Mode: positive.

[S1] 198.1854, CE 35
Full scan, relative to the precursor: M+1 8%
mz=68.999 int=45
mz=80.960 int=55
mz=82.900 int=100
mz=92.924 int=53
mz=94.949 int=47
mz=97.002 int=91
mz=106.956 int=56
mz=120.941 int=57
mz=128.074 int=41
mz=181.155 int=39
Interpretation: Best ion formula, uncertain: C12H24NO+. Some main peaks are unassigned, so the spectrum may be mixed. Retention 62.4 min.

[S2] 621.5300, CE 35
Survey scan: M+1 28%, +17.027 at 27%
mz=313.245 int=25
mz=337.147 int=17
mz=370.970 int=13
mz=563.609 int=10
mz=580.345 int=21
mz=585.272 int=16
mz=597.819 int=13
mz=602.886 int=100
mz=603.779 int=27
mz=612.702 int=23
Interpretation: Reads as inorganic or metal-containing ion. Estimated probability 0.65. Retention 62.7 min.

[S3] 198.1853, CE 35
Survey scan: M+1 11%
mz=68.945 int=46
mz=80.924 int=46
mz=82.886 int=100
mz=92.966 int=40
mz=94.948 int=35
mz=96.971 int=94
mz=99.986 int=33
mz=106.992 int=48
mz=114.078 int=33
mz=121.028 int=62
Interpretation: Best ion formula, uncertain: C12H24NO+. Some main peaks are unassigned, so the spectrum may be mixed. Retention 63.4 min.

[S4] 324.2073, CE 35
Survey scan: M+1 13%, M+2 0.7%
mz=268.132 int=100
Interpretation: Best ion formula, uncertain: C20H26N3O+. A better scan would help confirm this. Some main peaks are unassigned, so the spectrum may be mixed. Retention 63.4 min.

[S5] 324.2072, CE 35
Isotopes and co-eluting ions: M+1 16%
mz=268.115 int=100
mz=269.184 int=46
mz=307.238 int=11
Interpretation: Best ion formula, uncertain: C20H26N3O+. A better scan would help confirm this. Some main peaks are unassigned, so the spectrum may be mixed. Retention 63.6 min.

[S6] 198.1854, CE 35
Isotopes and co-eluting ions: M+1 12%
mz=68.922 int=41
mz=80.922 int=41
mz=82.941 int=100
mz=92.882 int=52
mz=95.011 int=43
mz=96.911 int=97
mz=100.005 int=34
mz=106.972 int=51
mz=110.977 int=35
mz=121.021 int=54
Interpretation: Unassigned. Retention 63.9 min.

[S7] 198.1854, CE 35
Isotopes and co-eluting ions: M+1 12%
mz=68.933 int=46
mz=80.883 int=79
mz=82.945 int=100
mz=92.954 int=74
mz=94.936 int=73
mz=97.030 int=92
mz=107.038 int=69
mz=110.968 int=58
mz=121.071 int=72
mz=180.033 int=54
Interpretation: No annotation. Retention 64.3 min.

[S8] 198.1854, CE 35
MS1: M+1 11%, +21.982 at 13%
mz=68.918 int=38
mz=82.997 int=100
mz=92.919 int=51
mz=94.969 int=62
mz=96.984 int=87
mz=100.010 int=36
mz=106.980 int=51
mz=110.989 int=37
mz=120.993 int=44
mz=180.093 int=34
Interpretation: Unassigned. Retention 64.4 min.

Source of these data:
Mass spectrometer: LTQ-FT (Thermo Fisher Scientific)
Run details: blank or medium control
Data set: LC-MS analysis of parsley
